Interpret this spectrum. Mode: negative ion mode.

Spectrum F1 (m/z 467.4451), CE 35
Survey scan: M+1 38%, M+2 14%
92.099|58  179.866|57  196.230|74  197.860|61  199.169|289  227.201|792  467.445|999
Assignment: Tentative composition C30H59O3-. RT 375 s.
Peaks:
199.169: C12H23O2-
227.201: C14H27O2-
467.445: C30H59O3- precursor
Ranked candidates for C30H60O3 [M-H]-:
7-hydroxyoctadecyl dodecanoate, CCCCCCCCCCCC(=O)OCCCCCCC(O)CCCCCCCCCCC, p=0.22
12-hydroxyoctadecyl dodecanoate, CCCCCCCCCCCC(=O)OCCCCCCCCCCCC(O)CCCCCC, p=0.08
none of these, p=0.70

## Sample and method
Species: Homo sapiens
MS platform: Obitrap ID-X Tribrid
Sample metadata: method: HILIC, negative ESI, metabolomics; time: 872 days post-mortem; clinical group: deceased body donor; decomposition stage: Skeletonised; material: tibial bone
Title: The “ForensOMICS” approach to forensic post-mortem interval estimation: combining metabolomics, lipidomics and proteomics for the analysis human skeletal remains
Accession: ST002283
